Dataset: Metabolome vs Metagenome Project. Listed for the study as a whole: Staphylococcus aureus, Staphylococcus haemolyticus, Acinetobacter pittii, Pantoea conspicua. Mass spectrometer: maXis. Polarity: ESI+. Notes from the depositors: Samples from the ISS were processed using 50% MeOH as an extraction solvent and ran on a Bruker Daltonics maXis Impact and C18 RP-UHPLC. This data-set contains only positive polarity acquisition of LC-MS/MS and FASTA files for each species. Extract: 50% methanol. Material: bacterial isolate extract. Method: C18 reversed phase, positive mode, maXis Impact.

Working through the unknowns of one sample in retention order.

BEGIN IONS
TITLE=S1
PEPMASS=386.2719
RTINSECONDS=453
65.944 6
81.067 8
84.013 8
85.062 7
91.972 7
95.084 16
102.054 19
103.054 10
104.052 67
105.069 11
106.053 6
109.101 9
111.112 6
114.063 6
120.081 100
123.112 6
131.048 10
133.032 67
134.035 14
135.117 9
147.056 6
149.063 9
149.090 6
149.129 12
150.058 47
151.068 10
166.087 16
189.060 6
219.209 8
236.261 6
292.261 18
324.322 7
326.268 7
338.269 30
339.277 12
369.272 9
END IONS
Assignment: C21H40NO3S+; most likely C21H39NO3S as [M+H]+. No structure assigned. Class: Carboxylic acids and derivatives.
Peak assignments: 95.084: C7H11+ | 102.054: C4H8NO2+ | 103.054: C8H7+ | 105.069: C8H9+ | 109.101: C8H13+ | 120.081: C8H10N+ | 133.032: C5H9O2S+ | 135.117: C10H15+ | 149.063: C6H13O2S+ | 150.058: C5H12NO2S+ | 326.268: C19H36NO3+ | 338.269: C20H36NO3+

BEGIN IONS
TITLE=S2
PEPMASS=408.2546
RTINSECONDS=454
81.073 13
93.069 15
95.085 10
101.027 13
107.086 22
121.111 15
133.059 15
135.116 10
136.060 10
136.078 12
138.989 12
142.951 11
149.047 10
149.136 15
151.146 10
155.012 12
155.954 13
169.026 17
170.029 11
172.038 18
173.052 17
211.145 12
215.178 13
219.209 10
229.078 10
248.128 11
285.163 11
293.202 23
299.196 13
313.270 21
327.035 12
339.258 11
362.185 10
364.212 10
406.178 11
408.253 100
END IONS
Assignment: Best ion formula, uncertain: C21H39NNaO3S+. Another ion of the same compound would help confirm this.

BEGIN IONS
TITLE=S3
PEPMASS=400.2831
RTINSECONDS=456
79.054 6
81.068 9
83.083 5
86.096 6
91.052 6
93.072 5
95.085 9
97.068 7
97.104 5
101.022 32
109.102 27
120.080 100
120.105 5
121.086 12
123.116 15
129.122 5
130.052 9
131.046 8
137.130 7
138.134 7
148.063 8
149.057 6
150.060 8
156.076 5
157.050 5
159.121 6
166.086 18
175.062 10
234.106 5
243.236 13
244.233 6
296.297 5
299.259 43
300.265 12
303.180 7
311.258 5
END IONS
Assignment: C25H38NO3+; most likely C25H37NO3 as [M+H]+. No structure assigned. Class: Carboxylic acids and derivatives.
Peak assignments: 79.054: C6H7+ | 86.096: C5H12N+ | 95.085: C7H11+ | 101.022: C4H5O3+ | 109.102: C8H13+ | 120.080: C8H10N+ | 123.116: C9H15+ | 166.086: C9H12NO2+ | 175.062: C10H9NO2+• | 311.258: C19H35O3+

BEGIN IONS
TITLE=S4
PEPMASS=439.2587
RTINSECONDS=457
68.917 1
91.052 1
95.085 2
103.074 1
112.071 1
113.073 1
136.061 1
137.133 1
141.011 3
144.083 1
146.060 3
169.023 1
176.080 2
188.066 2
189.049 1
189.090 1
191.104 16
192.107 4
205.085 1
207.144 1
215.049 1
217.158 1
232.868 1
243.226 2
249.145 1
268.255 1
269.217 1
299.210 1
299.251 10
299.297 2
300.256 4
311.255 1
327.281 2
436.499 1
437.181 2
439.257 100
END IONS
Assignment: By mass alone: 137.133 C10H17+, 95.085 C7H11+.

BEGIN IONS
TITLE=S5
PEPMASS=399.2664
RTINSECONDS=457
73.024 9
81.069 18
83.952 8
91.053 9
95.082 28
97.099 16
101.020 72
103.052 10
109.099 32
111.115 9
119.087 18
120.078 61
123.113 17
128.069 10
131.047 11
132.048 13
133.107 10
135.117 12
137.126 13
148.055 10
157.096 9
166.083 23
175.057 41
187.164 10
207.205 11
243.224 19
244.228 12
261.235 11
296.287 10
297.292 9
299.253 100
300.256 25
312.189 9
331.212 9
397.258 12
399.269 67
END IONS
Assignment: By mass alone: 135.117 C10H15+, 91.053 C7H7+.

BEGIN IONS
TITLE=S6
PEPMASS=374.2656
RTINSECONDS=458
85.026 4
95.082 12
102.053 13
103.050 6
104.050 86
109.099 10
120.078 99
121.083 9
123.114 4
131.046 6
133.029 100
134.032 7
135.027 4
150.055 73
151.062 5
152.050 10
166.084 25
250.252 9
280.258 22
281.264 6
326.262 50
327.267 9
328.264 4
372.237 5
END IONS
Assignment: Precursor loses CH4S to 326.262. By mass alone: 104.050 C7H6N+, 103.050 C3H7N2O2+.

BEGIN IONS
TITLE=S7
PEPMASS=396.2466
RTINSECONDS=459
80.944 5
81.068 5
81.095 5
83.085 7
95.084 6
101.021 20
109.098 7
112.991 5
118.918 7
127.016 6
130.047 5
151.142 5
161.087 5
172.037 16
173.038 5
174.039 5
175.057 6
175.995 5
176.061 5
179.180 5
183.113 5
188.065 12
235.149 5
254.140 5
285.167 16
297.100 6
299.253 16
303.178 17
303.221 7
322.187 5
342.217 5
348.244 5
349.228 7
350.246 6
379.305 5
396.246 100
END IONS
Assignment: Precursor loses CH4S to 348.244. By mass alone: 83.085 C6H11+.

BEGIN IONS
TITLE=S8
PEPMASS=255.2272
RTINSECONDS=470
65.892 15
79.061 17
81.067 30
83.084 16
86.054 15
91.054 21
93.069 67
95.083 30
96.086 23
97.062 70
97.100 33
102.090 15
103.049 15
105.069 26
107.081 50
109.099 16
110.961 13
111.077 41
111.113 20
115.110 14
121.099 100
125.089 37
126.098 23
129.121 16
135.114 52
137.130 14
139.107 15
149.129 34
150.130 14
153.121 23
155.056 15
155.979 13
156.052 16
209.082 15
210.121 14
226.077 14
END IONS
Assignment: No annotation.

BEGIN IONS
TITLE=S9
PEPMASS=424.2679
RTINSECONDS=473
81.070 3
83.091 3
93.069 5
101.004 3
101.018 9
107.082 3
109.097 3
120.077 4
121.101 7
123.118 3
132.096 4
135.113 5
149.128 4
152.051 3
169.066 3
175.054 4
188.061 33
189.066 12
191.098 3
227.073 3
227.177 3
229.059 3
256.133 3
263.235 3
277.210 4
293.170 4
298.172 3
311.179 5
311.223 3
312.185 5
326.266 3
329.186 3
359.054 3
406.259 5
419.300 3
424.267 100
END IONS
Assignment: By mass alone: 149.128 C6H17N2O2+, 135.113 C5H15N2O2+, 121.101 C9H13+, 93.069 C7H9+, 81.070 C6H9+.

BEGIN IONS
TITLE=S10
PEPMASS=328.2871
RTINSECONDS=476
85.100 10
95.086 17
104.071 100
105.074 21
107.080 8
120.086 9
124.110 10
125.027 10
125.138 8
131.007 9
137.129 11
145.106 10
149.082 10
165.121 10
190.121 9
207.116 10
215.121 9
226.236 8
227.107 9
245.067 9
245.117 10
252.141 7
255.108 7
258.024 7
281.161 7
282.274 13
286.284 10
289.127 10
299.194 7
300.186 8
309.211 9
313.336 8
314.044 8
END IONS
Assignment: By mass alone: 107.080 C3H11N2O2+, 104.071 C4H10NO2+, 95.086 C7H11+.

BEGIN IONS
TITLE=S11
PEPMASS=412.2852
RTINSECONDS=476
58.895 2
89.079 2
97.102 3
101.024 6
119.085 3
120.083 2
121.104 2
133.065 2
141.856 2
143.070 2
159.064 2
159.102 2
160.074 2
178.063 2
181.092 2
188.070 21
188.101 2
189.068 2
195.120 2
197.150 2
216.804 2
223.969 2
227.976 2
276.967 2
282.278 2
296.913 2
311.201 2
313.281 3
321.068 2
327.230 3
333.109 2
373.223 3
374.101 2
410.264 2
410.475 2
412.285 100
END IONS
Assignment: Best ion formula, uncertain: C26H38NO3+.
Peak assignments: 97.102: C7H13+ | 119.085: C9H11+ | 133.065: C9H9O+ | 143.070: C7H11O3+ | 159.102: C8H15O3+ | 188.070: C11H10NO2+ | 189.068: C15H9+ | 311.201: C21H27O2+ | 327.230: C22H31O2+ | 412.285: C26H38NO3+ precursor

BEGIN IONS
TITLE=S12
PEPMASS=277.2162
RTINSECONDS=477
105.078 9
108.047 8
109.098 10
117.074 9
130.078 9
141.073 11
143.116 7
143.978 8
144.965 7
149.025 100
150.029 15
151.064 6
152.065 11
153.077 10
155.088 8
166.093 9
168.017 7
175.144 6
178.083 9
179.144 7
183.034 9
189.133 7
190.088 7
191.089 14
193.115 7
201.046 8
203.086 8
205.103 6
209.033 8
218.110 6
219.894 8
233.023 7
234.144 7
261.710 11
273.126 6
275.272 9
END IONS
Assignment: Best ion formula, uncertain: C18H29O2+. Much of the strong signal is not assigned to this ion.

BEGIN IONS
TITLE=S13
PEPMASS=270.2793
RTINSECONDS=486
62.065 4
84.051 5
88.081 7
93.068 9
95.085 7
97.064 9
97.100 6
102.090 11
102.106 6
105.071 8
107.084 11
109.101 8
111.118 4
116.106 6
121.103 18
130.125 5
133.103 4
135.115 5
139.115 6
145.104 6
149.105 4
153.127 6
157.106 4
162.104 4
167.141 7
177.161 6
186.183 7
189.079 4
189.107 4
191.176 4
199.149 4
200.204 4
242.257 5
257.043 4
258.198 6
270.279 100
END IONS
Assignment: The ion is C17H36NO+.

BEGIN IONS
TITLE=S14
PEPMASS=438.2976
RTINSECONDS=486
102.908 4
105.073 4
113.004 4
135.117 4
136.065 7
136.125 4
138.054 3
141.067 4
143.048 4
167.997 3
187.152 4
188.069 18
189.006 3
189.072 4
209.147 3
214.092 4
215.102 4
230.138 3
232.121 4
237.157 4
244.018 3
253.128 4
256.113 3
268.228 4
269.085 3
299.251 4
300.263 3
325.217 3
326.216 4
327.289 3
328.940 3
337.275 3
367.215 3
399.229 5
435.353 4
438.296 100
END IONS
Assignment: By mass alone: 135.117 C10H15+. Ranked ion formulas (unconfirmed): C21H45NO6P+, score 0.21.

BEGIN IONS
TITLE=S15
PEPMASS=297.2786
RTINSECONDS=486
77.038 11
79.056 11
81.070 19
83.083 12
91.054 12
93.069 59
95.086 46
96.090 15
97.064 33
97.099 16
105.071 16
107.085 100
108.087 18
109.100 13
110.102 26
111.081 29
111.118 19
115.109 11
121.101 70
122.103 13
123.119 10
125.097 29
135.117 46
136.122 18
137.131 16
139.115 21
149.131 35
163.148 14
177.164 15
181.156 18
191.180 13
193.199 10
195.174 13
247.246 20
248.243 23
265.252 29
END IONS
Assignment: C19H37O2+; most likely C19H36O2 as [M+H]+. No structure assigned. Class: Fatty Acyls.
Peak assignments: 77.038: C6H5+ | 81.070: C6H9+ | 91.054: C7H7+ | 93.069: C7H9+ | 95.086: C7H11+ | 97.064: C6H9O+ | 107.085: C8H11+ | 109.100: C8H13+ | 111.081: C7H11O+ | 121.101: C9H13+ | 125.097: C8H13O+ | 135.117: C10H15+ | 163.148: C12H19+ | 195.174: C13H23O+ | 265.252: C18H33O+
